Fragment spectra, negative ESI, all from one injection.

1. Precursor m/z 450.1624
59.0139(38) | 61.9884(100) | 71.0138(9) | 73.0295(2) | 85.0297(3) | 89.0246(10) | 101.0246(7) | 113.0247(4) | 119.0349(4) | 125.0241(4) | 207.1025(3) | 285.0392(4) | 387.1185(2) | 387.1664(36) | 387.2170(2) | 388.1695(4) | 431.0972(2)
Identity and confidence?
Candidate ion formulas, none certain: C18H28NO12- (85% of fragment height). Under C18H28NO12-: main product ions: 119.0349 C4H7O4-, 113.0247 C5H5O3-, 101.0246 C4H5O3-, 89.0246 C3H5O3-, 71.0138 C3H3O2-, 59.0139 C2H3O2-. CE 27.5.

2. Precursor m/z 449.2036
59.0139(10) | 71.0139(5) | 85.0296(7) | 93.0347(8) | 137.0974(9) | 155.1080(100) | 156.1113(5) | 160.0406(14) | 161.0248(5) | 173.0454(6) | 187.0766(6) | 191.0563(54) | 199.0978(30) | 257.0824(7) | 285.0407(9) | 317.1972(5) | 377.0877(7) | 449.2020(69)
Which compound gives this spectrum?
By mass alone: 155.1080 C9H15O2-, 137.0974 C9H13O-, 93.0347 C6H5O-, 85.0296 C4H5O2-, 71.0139 C3H3O2-, 59.0139 C2H3O2-. Candidate ion formulas, none certain: C21H29N4O7- (88% of fragment height). CE 27.5.

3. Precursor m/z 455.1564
59.0138(9) = C2H3O2- | 71.0139(11) = C3H3O2- | 97.0660(7) = C6H9O- | 99.0089(17) = C4H3O3- | 101.0245(5) = C4H5O3- | 127.0515(14) | 133.0297(5) = C8H5O2- | 134.0376(100) = C8H6O2-• | 135.0459(11) = C8H7O2- | 145.0622(11) | 147.0301(24) = C5H7O5- | 177.0195(7) = C9H5O4- | 178.0273(20) = C9H6O4-• | 231.1029(4) = C14H15O3- | 275.0933(10) = C15H15O5- | 307.1191(62) = C16H19O6- | 308.1219(4) | 323.1867(18) = C18H27O5-
Which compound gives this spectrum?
Tentative composition C21H27O11-. Estimated probability 0.61. CE 27.5.

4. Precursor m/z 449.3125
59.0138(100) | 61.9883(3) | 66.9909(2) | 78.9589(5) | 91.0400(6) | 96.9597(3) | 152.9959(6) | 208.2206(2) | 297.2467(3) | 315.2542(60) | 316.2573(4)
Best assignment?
By mass alone: 91.0400 C3H7O3-, 59.0138 C2H3O2-. Candidate ion formulas, none certain: C24H41N4O4- (72% of fragment height). CE 27.5.

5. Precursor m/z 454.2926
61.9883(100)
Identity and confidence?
Candidate ion formulas, none certain: C23H40N3O6- (70% of fragment height); C21H45NO7P- (70% of fragment height). CE 27.5.

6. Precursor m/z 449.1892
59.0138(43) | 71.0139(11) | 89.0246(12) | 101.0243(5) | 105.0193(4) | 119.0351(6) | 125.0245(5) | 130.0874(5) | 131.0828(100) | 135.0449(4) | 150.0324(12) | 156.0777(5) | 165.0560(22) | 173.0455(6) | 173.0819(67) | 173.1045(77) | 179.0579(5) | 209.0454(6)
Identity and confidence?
Candidate ion formulas, none certain: C17H29N4O10- (100% of fragment height). Under C17H29N4O10-: peaks explained: 209.0454 C10H9O5-, 179.0579 C7H7N4O2-, 173.1045 C6H13N4O2-, 173.0819 C8H13O4-, 173.0455 C7H9O5-, 165.0560 C9H9O3-, 156.0777 C6H10N3O2-, 135.0449 C8H7O2-, 131.0828 C5H11N2O2-, 130.0874 C6H12NO2-, 125.0245 C6H5O3-, 119.0351 C4H7O4-, 101.0243 C4H5O3-, 89.0246 C3H5O3-, 71.0139 C3H3O2-, 59.0138 C2H3O2-. CE 27.5.

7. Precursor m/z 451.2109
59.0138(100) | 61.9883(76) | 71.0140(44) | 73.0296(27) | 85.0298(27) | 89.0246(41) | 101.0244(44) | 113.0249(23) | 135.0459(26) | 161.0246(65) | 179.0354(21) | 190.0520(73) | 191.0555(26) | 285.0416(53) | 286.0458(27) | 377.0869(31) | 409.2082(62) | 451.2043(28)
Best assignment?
By mass alone: 113.0249 C5H5O3-, 101.0244 C4H5O3-, 89.0246 C3H5O3-, 85.0298 C4H5O2-, 73.0296 C3H5O2-, 71.0140 C3H3O2-, 59.0138 C2H3O2-. Candidate ion formulas, none certain: C19H35N2O8S- (76% of fragment height). CE 27.5.

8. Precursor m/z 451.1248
97.0296(9) = C5H5O2- | 109.0296(28) = C6H5O2- | 123.0454(21) = C7H7O2- | 125.0245(18) = C6H5O3- | 137.0246(30) = C7H5O3- | 149.0248(7) = C8H5O3- | 151.0402(14) = C8H7O3- | 161.0247(7) = C9H5O3- | 165.0195(10) = C8H5O4- | 175.0403(7) = C10H7O3- | 179.0352(6) = C9H7O4- | 187.0404(6) = C11H7O3- | 203.0716(18) = C12H11O3- | 205.0507(10) = C11H9O4- | 245.0821(28) = C14H13O4- | 289.0720(100) = C15H13O6- | 290.0758(6) | 451.1251(41) = precursor
What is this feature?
Tentatively Catechin 7-O-glucopyranoside, OCC1OC(Oc2cc(O)c3c(c2)OC(c2ccc(O)c(O)c2)C(O)C3)C(O)C(O)C1O or a related isomer (C21H24O11, [M-H]-). Likely class: Flavonoids. Estimated probability 0.52. CE 27.5.
Structure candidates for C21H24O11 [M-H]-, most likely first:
Catechin 7-O-glucopyranoside, OCC1OC(Oc2cc(O)c3c(c2)OC(c2ccc(O)c(O)c2)C(O)C3)C(O)C(O)C1O 0.38
Catechin-5-O-glucoside, OCC1OC(Oc2cc(O)cc3c2CC(O)C(c2ccc(O)c(O)c2)O3)C(O)C(O)C1O 0.14
something else 0.48

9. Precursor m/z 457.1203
59.0139(47) = C2H3O2- | 72.9932(20) = C2HO3- | 87.0088(7) = C3H3O3- | 101.0245(8) = C4H5O3- | 103.0038(40) = C3H3O4- | 112.9880(3) | 113.0247(2) | 115.0039(5) = C4H3O4- | 128.9303(2) | 130.9989(6) = C4H3O5- | 145.0142(20) = C5H5O5- | 163.0250(100) = C5H7O6- | 226.7999(2) | 310.0428(2)
Identity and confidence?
Tentative composition C16H25O15-. Estimated probability 0.65. CE 27.5.

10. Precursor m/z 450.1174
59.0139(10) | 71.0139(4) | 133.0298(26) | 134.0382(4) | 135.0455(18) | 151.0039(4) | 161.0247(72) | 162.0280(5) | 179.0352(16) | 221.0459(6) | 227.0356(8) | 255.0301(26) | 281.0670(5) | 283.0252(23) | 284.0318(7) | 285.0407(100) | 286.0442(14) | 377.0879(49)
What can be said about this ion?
By mass alone: 59.0139 C2H3O2-. Candidate ion formulas, none certain: C22H19F3NO6- (97% of fragment height). CE 27.5.

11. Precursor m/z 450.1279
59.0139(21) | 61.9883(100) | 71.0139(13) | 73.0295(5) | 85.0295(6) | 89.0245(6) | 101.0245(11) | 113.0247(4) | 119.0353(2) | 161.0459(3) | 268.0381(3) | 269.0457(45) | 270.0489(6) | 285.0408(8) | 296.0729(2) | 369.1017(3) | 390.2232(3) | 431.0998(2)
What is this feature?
By mass alone: 101.0245 C4H5O3-, 89.0245 C3H5O3-, 85.0295 C4H5O2-, 73.0295 C3H5O2-, 71.0139 C3H3O2-, 59.0139 C2H3O2-. CE 27.5.

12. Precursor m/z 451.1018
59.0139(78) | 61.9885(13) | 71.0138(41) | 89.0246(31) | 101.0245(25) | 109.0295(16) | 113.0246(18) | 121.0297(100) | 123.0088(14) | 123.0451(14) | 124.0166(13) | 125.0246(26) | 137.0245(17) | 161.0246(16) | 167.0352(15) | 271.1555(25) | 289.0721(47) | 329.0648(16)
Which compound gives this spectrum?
Candidate ion formulas, none certain: C17H24O12P- (96% of fragment height). Under C17H24O12P-: fragment formulas: 329.0648 C10H18O10P-, 289.0721 C15H13O6-, 271.1555 C14H23O5-, 167.0352 C8H7O4-, 161.0246 C9H5O3-, 137.0245 C7H5O3-, 125.0246 C6H5O3-, 123.0451 C7H7O2-, 121.0297 C7H5O2-, 113.0246 C5H5O3-, 109.0295 C6H5O2-, 101.0245 C4H5O3-, 89.0246 C3H5O3-, 71.0138 C3H3O2-, 59.0139 C2H3O2-. CE 27.5.

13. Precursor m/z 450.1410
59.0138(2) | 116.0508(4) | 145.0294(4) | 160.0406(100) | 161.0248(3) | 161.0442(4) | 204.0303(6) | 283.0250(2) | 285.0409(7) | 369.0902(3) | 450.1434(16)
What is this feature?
No annotation. CE 27.5.

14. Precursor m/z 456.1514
57.0345(30) = C3H5O- | 59.0138(12) = C2H3O2- | 61.9884(2) | 71.0137(2) | 78.9591(30) | 96.9697(18) | 99.0453(39) = C5H7O2- | 101.0245(14) = C4H5O3- | 119.0505(2) | 121.0295(6) = C7H5O2- | 135.0452(5) = C8H7O2- | 148.0409(3) | 149.0100(2) | 161.0457(100) = C6H9O5- | 162.0490(4) | 179.0351(2) | 357.0894(7)
Which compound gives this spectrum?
Likely amygdalin, N#CC(OC1OC(COC2OC(CO)C(O)C(O)C2O)C(O)C(O)C1O)c1ccccc1 or a close isomer (C20H27NO11, [M-H]-). Estimated probability 0.75. CE 27.5.
Structure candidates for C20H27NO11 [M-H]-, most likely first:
Eucalyptosin A, N#CC(OC1OC(CO)C(O)C(O)C1OC1OC(CO)C(O)C(O)C1O)c1ccccc1 0.14
amygdalin, N#CC(OC1OC(COC2OC(CO)C(O)C(O)C2O)C(O)C(O)C1O)c1ccccc1 0.12
N#CC(OC1OC(CO)C(O)C(OC2OC(CO)C(O)C(O)C2O)C1O)c1ccccc1 0.08
N#CC(OC1OC(CO)C(OC2OC(CO)C(O)C(O)C2O)C(O)C1O)c1ccccc1 0.06
something else 0.60

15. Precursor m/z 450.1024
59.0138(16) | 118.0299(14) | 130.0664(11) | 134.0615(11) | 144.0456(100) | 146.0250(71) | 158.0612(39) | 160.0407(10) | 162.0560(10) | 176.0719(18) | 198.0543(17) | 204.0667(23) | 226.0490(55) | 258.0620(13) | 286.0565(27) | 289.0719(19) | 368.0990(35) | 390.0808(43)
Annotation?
Mass differences fit C2H4O2 to 390.0808. By mass alone: 130.0664 C9H8N-, 59.0138 C2H3O2-. Candidate ion formulas, none certain: C20H20NO11- (93% of fragment height). CE 27.5.

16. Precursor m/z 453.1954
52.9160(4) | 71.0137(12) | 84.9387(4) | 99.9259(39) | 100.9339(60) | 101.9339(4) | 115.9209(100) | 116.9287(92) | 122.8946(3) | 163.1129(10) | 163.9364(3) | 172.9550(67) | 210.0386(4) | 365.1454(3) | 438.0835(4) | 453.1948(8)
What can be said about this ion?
By mass alone: 163.1129 C11H15O-, 71.0137 C3H3O2-. CE 27.5.

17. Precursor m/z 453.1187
59.0138(10) = C2H3O2- | 71.0137(6) = C3H3O2- | 78.9590(5) | 89.0245(5) = C3H5O3- | 91.0554(93) = C7H7- | 109.0295(7) = C6H5O2- | 121.0298(8) = C7H5O2- | 123.0454(5) = C7H7O2- | 125.0245(8) = C6H5O3- | 135.0453(82) = C8H7O2- | 151.0397(5) = C8H7O3- | 163.0402(100) = C9H7O3- | 164.0444(7) | 165.0191(6) = C8H5O4- | 178.0510(21) | 203.0713(5) = C12H11O3- | 289.0715(20) = C15H13O6- | 291.0849(6)
Best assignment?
Tentative composition C24H21O9-. Estimated probability 0.51. CE 27.5.

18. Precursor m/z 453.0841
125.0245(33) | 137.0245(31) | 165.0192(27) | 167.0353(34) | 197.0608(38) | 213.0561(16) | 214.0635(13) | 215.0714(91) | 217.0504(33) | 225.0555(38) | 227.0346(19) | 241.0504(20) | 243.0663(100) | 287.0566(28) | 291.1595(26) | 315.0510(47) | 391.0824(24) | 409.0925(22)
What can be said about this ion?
Candidate ion formulas, none certain: C23H17O10- (95% of fragment height). If right, neutral C23H18O10, [M-H]-. Under C23H17O10-: peaks explained: 409.0925 C22H17O8-, 391.0824 C22H15O7-, 315.0510 C16H11O7-, 287.0566 C15H11O6-, 243.0663 C14H11O4-, 241.0504 C14H9O4-, 227.0346 C13H7O4-, 225.0555 C14H9O3-, 217.0504 C12H9O4-, 215.0714 C13H11O3-, 213.0561 C13H9O3-, 197.0608 C13H9O2-, 167.0353 C8H7O4-, 165.0192 C8H5O4-, 137.0245 C7H5O3-, 125.0245 C6H5O3-. CE 27.5.

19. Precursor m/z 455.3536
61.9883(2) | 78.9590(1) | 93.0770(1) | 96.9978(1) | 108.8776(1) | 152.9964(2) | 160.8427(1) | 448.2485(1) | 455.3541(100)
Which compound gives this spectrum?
Tentative composition C30H47O3-. CE 27.5.

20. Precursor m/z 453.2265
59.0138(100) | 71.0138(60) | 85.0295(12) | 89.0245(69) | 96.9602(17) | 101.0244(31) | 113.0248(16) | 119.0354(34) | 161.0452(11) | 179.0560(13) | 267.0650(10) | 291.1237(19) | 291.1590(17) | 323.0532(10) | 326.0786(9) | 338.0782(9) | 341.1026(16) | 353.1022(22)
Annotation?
By mass alone: 113.0248 C5H5O3-, 101.0244 C4H5O3-, 89.0245 C3H5O3-, 85.0295 C4H5O2-, 71.0138 C3H3O2-, 59.0138 C2H3O2-. CE 27.5.

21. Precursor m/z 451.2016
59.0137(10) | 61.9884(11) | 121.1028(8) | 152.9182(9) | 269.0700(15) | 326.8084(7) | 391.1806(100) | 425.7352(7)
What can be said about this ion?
Mass differences fit C2H4O2 to 391.1806. By mass alone: 121.1028 C9H13-, 59.0137 C2H3O2-. CE 27.5.

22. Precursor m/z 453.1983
59.0139(70) = C2H3O2- | 71.0139(36) = C3H3O2- | 73.0296(16) = C3H5O2- | 83.0139(7) = C4H3O2- | 85.0295(17) = C4H5O2- | 89.0246(19) = C3H5O3- | 99.0091(4) = C4H3O3- | 101.0246(38) = C4H5O3- | 113.0247(17) = C5H5O3- | 121.0298(8) = C7H5O2- | 131.0350(10) = C5H7O4- | 148.0406(8) | 149.0455(4) = C5H9O5- | 161.0458(12) = C6H9O5- | 247.1181(7) = C11H19O6- | 261.1346(24) = C12H21O6- | 393.1771(100) = C17H29O10- loss of C2H4O2 | 394.1790(10)
What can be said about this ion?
C19H33O12-; most likely C17H30O10 as [M+CH3COO]-. No structure assigned. Estimated probability 0.86. CE 27.5.

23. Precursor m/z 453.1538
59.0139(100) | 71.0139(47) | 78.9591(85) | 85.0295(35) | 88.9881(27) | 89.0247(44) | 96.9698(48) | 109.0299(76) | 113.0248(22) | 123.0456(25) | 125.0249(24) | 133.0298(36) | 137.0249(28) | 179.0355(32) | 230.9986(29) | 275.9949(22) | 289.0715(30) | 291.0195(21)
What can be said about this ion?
By mass alone: 125.0249 C6H5O3-, 123.0456 C7H7O2-, 113.0248 C5H5O3-, 109.0299 C6H5O2-, 89.0247 C3H5O3-, 85.0295 C4H5O2-, 71.0139 C3H3O2-, 59.0139 C2H3O2-. CE 27.5.

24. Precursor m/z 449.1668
59.0138(100) = C2H3O2- | 61.9883(2) | 109.0298(3) | 121.0297(2) | 125.0245(5) = C6H5O3- | 137.0246(11) = C7H5O3- | 152.0485(2) | 153.0560(4) = C8H9O3- | 160.8425(5) | 165.0196(3) | 175.0398(5) = C10H7O3- | 177.0195(4) | 201.0556(3) | 212.0689(5) | 227.0927(18) = C11H15O5- | 243.0660(3) | 259.0610(12) | 287.0557(10)
Identity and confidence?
Tentatively COc1cc(CC(O)CO)cc(OC)c1OC1OC(CO)C(O)C(O)C1O or a related isomer (C17H26O10, [M+CH3COO]-). Estimated probability 0.53. CE 27.5.
Structure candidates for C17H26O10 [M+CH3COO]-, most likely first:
COc1cc(CC(O)CO)cc(OC)c1OC1OC(CO)C(O)C(O)C1O 0.53
something else 0.47

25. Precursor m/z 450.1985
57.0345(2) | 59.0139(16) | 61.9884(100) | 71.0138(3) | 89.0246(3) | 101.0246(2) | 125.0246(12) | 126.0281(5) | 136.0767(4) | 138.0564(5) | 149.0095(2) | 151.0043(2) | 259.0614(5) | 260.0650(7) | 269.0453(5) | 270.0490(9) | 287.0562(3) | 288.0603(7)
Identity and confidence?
By mass alone: 125.0246 C6H5O3-, 59.0139 C2H3O2-. CE 27.5.

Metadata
Study organism: Clematis chinensis
MS platform: Q Exactive
Title: Reference metabolome of Clematis chinensis, several tissues, redundant spectra removed
